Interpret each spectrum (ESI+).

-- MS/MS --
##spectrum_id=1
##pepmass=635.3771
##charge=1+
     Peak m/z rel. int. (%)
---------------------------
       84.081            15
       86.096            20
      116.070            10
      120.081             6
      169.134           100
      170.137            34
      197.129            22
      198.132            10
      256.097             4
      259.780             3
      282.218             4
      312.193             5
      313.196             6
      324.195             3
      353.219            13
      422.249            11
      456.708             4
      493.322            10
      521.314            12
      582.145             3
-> Likely formula C31H50N6O8 ([M+H]+, ion C31H51N6O8+). A better scan would help confirm this. (p = 0.83). Elutes at 333 s.
Assigned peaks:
  84.081 C5H10N+
  86.096 C5H12N+
  116.070 C5H10NO2+
  120.081 C8H10N+
  169.134 C9H17N2O+
  197.129 C10H17N2O2+
  282.218 C15H28N3O2+
  353.219 C17H29N4O4+
  422.249 C18H36N3O8+
  493.322 C22H45N4O8+
  521.314 C30H41N4O4+

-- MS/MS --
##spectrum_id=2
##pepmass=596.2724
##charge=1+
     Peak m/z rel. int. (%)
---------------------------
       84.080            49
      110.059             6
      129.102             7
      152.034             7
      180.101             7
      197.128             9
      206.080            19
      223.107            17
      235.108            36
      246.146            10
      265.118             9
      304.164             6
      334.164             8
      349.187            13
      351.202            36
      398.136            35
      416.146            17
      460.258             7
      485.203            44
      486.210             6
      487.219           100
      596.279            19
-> By mass alone: 129.102 C6H13N2O+, 84.080 C5H10N+. Elutes at 337 s.

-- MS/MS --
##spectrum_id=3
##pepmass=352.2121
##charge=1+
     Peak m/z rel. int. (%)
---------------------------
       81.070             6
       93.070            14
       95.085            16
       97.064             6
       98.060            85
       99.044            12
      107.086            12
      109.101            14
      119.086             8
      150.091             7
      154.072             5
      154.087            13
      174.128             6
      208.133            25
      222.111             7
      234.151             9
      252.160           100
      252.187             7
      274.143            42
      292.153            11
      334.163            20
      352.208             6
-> Ion formula probably C19H30NO5+. (p = 0.78). Elutes at 347 s.
Assigned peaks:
  81.070 C6H9+
  93.070 C7H9+
  95.085 C7H11+
  97.064 C6H9O+
  98.060 C5H8NO+
  99.044 C5H7O2+
  107.086 C8H11+
  109.101 C8H13+
  119.086 C9H11+
  150.091 C9H12NO+
  154.087 C8H12NO2+
  174.128 C12H16N+
  208.133 C12H18NO2+
  252.160 C14H22NO3+
  274.143 C16H20NO3+
  292.153 C16H22NO4+
  352.208 C19H30NO5+ (precursor)

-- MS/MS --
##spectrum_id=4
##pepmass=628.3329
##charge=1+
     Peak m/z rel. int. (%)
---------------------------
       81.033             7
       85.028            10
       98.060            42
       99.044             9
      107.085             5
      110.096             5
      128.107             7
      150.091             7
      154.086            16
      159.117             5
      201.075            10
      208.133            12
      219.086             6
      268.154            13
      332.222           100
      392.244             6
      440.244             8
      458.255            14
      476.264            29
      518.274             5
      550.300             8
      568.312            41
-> Likely formula C31H49NO12 ([M+H]+, ion C31H50NO12+). (p = 0.84). Elutes at 352 s.
Assigned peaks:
  81.033 C5H5O+
  85.028 C4H5O2+
  98.060 C5H8NO+
  99.044 C5H7O2+
  107.085 C8H11+
  110.096 C7H12N+
  128.107 C7H14NO+
  150.091 C9H12NO+
  154.086 C8H12NO2+
  159.117 C12H15+
  201.075 C9H13O5+
  208.133 C12H18NO2+
  219.086 C9H15O6+
  268.154 C14H22NO4+
  332.222 C20H30NO3+
  392.244 C22H34NO5+
  476.264 C26H38NO7+
  518.274 C28H40NO8+
  550.300 C29H44NO9+
  568.312 C29H46NO10+

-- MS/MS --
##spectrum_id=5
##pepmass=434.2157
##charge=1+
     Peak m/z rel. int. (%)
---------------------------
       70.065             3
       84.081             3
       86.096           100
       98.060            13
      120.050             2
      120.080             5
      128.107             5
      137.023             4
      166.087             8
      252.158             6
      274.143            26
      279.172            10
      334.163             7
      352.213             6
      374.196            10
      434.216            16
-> By mass alone: 166.087 C9H12NO2+, 120.080 C8H10N+, 98.060 C5H8NO+, 86.096 C5H12N+. Candidate ion formulas, none certain: C21H33NNaO7+, score 0.49. Elutes at 347 s.

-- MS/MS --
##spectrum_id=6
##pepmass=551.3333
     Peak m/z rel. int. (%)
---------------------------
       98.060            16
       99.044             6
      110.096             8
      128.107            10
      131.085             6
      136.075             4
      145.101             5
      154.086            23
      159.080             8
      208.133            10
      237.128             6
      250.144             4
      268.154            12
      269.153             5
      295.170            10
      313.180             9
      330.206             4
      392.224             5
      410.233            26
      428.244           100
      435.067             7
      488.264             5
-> Likely formula C29H43NO8 ([M+NH4]+, ion C29H47N2O8+). Elutes at 356 s.

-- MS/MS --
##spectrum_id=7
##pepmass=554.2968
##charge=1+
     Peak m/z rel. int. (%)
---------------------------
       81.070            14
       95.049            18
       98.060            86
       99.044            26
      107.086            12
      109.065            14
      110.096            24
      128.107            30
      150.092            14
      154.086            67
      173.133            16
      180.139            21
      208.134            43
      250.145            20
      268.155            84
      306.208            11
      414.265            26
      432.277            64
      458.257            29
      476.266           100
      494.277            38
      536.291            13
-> Likely formula C28H43NO10 ([M+H]+, ion C28H44NO10+). (p = 0.87). Elutes at 335 s.
Assigned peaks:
  81.070 C6H9+
  95.049 C6H7O+
  98.060 C5H8NO+
  99.044 C5H7O2+
  107.086 C8H11+
  109.065 C7H9O+
  110.096 C7H12N+
  128.107 C7H14NO+
  150.092 C9H12NO+
  154.086 C8H12NO2+
  173.133 C13H17+
  180.139 C11H18NO+
  208.134 C12H18NO2+
  268.155 C14H22NO4+
  414.265 C25H36NO4+
  476.266 C26H38NO7+

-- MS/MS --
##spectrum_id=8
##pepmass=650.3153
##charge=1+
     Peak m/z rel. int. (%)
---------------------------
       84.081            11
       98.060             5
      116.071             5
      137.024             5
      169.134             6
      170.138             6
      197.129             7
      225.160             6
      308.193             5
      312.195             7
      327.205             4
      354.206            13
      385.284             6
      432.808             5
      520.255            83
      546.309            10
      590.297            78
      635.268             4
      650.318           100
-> Likely formula C31H49NO12 ([M+Na]+, ion C31H49NNaO12+). Another ion of the same compound would help confirm this. (p = 0.79). Elutes at 352 s.
Assigned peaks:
  84.081 C5H10N+
  98.060 C5H8NO+
  116.071 C5H10NO2+
  137.024 C7H5O3+
  312.195 C20H26NO2+
  354.206 C22H28NO3+
  520.255 C27H38NO9+
  590.297 C31H44NO10+
  650.318 C31H49NNaO12+ (precursor)

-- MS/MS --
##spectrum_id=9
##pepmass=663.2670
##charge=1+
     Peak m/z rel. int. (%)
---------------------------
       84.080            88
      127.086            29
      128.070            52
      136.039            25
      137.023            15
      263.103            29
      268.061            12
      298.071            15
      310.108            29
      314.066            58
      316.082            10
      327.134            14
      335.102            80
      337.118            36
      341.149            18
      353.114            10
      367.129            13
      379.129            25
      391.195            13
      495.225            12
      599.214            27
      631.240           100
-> Ion formula probably C34H39N4O10+. (p = 0.53). Elutes at 349 s.
Assigned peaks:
  84.080 C5H10N+
  127.086 C6H11N2O+
  128.070 C6H10NO2+
  136.039 C7H6NO2+
  137.023 C7H5O3+
  263.103 C13H15N2O4+
  268.061 C15H10NO4+
  298.071 C16H12NO5+
  310.108 C18H16NO4+
  314.066 C16H12NO6+
  316.082 C16H14NO6+
  327.134 C18H19N2O4+
  335.102 C19H15N2O4+
  337.118 C19H17N2O4+
  341.149 C19H21N2O4+
  353.114 C19H17N2O5+
  367.129 C20H19N2O5+
  379.129 C21H19N2O5+
  391.195 C18H31O9+
  599.214 C32H31N4O8+
  631.240 C33H35N4O9+

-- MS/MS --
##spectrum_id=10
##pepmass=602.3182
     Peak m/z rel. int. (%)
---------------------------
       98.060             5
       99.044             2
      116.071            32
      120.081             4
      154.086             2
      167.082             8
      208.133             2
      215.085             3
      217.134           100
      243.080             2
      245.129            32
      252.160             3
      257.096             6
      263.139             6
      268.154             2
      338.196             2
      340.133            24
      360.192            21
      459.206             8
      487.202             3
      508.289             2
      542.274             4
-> By mass alone: 167.082 C8H11N2O2+, 116.071 C5H10NO2+. Elutes at 333 s.

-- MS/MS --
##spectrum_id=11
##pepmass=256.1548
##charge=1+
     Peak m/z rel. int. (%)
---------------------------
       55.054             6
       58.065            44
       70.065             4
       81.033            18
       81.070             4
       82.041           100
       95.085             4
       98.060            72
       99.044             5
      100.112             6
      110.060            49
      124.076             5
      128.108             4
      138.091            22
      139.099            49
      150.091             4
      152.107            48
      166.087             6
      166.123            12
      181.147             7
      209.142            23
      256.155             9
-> Ion formula probably C13H22NO4+. (p = 0.79). Elutes at 336 s.
Assigned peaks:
  55.054 C4H7+
  58.065 C3H8N+
  81.033 C5H5O+
  81.070 C6H9+
  95.085 C7H11+
  98.060 C5H8NO+
  99.044 C5H7O2+
  100.112 C6H14N+
  110.060 C6H8NO+
  124.076 C7H10NO+
  138.091 C8H12NO+
  150.091 C9H12NO+
  152.107 C9H14NO+
  166.087 C9H12NO2+
  166.123 C10H16NO+
  209.142 C12H19NO2+•
  256.155 C13H22NO4+ (precursor)

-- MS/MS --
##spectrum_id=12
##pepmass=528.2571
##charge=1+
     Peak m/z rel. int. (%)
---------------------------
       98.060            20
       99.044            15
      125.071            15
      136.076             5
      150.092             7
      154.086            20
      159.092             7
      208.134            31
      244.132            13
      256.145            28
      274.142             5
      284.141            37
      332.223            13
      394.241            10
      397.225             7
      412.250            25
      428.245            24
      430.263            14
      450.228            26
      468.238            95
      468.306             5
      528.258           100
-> Likely formula C27H39NO8 ([M+Na]+, ion C27H39NNaO8+). A better scan would help confirm this. (p = 0.86). Elutes at 355 s.
Chance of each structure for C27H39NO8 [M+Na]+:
  CC(=O)OC(C)C=CC(=O)NC1CC(C)C(CC=C(C)C=CC2OC(C)(O)CC3(CO3)C2=O)OC1C (in silico): 0.11
  CC(=O)OC(C)C=CC(=O)NC1CC(C)C(CC=C(C)C=CC2OC(CC=O)CC3(CO3)O2)OC1C: 0.04
  not listed: 0.85
Assigned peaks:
  98.060 C5H8NO+
  99.044 C5H7O2+
  136.076 C8H10NO+
  150.092 C9H12NO+
  154.086 C8H12NO2+
  208.134 C12H18NO2+
  244.132 C13H19NNaO2+
  256.145 C17H20O2+•
  274.142 C14H21NNaO3+
  332.223 C20H30NO3+
  450.228 C27H32NO5+
  468.238 C27H34NO6+
  528.258 C27H39NNaO8+ (precursor)

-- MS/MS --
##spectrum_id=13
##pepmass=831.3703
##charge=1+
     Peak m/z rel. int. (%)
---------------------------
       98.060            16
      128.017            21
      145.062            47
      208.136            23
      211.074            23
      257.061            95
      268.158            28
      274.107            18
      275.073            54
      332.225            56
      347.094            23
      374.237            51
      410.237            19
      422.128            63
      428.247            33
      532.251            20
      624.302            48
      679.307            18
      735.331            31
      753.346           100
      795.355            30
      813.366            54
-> By mass alone: 98.060 C5H8NO+. Elutes at 344 s.

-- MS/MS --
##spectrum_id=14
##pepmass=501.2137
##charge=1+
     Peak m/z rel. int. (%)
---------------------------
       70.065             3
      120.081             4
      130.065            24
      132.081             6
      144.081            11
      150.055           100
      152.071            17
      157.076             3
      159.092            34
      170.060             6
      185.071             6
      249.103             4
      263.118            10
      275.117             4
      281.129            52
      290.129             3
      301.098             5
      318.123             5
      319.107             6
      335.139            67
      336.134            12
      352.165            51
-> By mass alone: 159.092 C10H11N2+, 152.071 C8H10NO2+, 144.081 C10H10N+, 132.081 C9H10N+, 130.065 C9H8N+. Candidate ion formulas, none certain: C28H29N4O5+, score 0.11. Elutes at 354 s.

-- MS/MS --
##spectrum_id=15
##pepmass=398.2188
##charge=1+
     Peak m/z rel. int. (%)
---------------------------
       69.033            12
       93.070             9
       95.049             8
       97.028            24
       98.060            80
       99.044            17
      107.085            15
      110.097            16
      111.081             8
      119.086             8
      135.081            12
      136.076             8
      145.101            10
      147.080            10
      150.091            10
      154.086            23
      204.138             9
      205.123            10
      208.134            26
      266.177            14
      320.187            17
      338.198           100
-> Losses from the precursor: C2H4O2 to 338.198, C5H8O4 to 266.177. By mass alone: 154.086 C8H12NO2+, 150.091 C9H12NO+, 145.101 C11H13+, 136.076 C8H10NO+, 135.081 C9H11O+, 119.086 C9H11+, 111.081 C7H11O+, 110.097 C7H12N+, 107.085 C8H11+, 99.044 C5H7O2+, 98.060 C5H8NO+, 97.028 C5H5O2+, 95.049 C6H7O+, 93.070 C7H9+, 69.033 C4H5O+. Elutes at 352 s.

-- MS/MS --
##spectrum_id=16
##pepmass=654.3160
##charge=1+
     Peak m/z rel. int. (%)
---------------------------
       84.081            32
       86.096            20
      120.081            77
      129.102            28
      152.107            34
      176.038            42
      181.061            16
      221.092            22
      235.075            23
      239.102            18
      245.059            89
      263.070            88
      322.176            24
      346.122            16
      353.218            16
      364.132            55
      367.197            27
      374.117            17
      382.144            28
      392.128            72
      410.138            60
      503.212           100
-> Likely formula C33H43N5O9 ([M+H]+, ion C33H44N5O9+). A better scan would help confirm this. (p = 0.76). Elutes at 350 s.
Assigned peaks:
  84.081 C5H10N+
  86.096 C5H12N+
  120.081 C8H10N+
  129.102 C6H13N2O+
  152.107 C9H14NO+
  181.061 C8H9N2O3+
  221.092 C11H13N2O3+
  235.075 C16H11O2+
  239.102 C11H15N2O4+
  245.059 C17H9O2+
  263.070 C17H11O3+
  322.176 C16H24N3O4+
  346.122 C25H16NO+
  503.212 C24H31N4O8+

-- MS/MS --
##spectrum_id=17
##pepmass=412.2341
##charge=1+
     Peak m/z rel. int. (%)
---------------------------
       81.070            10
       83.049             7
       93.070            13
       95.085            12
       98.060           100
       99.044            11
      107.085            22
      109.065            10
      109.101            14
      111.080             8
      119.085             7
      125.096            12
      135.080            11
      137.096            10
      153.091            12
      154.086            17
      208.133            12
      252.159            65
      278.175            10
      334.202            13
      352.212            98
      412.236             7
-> Ion formula probably C21H34NO7+. (p = 0.59). Elutes at 345 s.
Assigned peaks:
  81.070 C6H9+
  83.049 C5H7O+
  93.070 C7H9+
  95.085 C7H11+
  98.060 C5H8NO+
  99.044 C5H7O2+
  107.085 C8H11+
  109.065 C7H9O+
  109.101 C8H13+
  111.080 C7H11O+
  119.085 C9H11+
  125.096 C8H13O+
  135.080 C9H11O+
  137.096 C9H13O+
  153.091 C9H13O2+
  154.086 C8H12NO2+
  208.133 C12H18NO2+
  252.159 C14H22NO3+
  278.175 C16H24NO3+
  334.202 C19H28NO4+
  352.212 C19H30NO5+
  412.236 C21H34NO7+ (precursor)

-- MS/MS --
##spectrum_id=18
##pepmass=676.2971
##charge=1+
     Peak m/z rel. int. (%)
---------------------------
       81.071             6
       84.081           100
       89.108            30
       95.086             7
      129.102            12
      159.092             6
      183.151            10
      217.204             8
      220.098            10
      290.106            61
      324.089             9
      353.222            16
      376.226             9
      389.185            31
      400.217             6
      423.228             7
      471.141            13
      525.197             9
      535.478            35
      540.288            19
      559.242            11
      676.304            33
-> Likely formula C33H43N5O9 ([M+Na]+, ion C33H43N5NaO9+). Another ion of the same compound would help confirm this. (p = 0.78). Elutes at 360 s.
Assigned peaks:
  84.081 C5H10N+
  89.108 C4H13N2+
  95.086 C7H11+
  129.102 C6H13N2O+
  159.092 C10H11N2+
  220.098 C12H14NO3+
  290.106 C7H17N5NaO6+
  353.222 C22H29N2O2+
  400.217 C15H31N5NaO6+

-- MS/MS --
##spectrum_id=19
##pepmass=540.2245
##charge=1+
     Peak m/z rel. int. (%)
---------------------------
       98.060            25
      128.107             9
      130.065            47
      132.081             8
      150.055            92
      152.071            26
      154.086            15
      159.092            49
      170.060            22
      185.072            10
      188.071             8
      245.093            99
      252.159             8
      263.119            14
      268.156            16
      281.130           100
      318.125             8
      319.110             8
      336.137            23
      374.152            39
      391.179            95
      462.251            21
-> Likely formula C30H29N5O5 ([M+H]+, ion C30H30N5O5+). (p = 0.97). Elutes at 353 s.
Assigned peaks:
  98.060 C5H8NO+
  128.107 C7H14NO+
  130.065 C9H8N+
  132.081 C9H10N+
  150.055 C8H8NO2+
  152.071 C8H10NO2+
  154.086 C8H12NO2+
  159.092 C10H11N2+
  170.060 C11H8NO+
  185.072 C11H9N2O+
  188.071 C11H10NO2+
  245.093 C13H13N2O3+
  252.159 C14H22NO3+
  263.119 C17H15N2O+
  268.156 C15H18N5+

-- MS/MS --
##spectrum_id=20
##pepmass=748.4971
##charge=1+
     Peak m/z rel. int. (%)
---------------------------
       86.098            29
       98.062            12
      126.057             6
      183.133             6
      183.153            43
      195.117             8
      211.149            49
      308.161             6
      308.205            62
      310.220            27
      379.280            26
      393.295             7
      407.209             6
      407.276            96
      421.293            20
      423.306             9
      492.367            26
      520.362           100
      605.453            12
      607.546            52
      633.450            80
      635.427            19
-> Likely formula C38H65N7O8 ([M+H]+, ion C38H66N7O8+). A better scan would help confirm this. (p = 0.82). Elutes at 347 s.
Assigned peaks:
  195.117 C15H15+
  308.205 C10H26N7O4+
  310.220 C10H28N7O4+
  633.450 C37H57N6O3+

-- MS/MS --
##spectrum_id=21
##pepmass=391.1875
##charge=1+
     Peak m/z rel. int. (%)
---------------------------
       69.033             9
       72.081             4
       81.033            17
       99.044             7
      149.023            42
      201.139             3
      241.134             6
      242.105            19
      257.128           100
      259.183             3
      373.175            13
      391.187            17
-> Likely formula C20H26N2O6 ([M+H]+, ion C20H27N2O6+). (p = 0.76). Elutes at 360 s.
Assigned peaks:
  69.033 C4H5O+
  81.033 C5H5O+
  99.044 C5H7O2+
  149.023 C8H5O3+
  241.134 C15H17N2O+
  242.105 C14H14N2O2+•
  257.128 C15H17N2O2+
  373.175 C20H25N2O5+
  391.187 C20H27N2O6+ (precursor)

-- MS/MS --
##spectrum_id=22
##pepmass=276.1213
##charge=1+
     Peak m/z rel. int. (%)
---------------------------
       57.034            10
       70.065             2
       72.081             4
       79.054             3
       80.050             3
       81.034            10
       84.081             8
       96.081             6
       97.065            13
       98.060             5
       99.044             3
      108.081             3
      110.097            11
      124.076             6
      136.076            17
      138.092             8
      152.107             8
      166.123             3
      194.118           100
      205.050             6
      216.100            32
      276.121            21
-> Losses from the precursor: C2H4O2 to 216.100. By mass alone: 152.107 C9H14NO+, 138.092 C8H12NO+, 136.076 C8H10NO+, 124.076 C7H10NO+, 110.097 C7H12N+, 97.065 C6H9O+, 96.081 C6H10N+, 84.081 C5H10N+, 81.034 C5H5O+, 57.034 C3H5O+. Elutes at 354 s.

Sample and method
Sample origin: Burkholderia
Mass spectrometer: Orbitrap ID-X
Extract: butanol
Medium: M9
Method: Orbitrap ID-X LC-MS/MS
Data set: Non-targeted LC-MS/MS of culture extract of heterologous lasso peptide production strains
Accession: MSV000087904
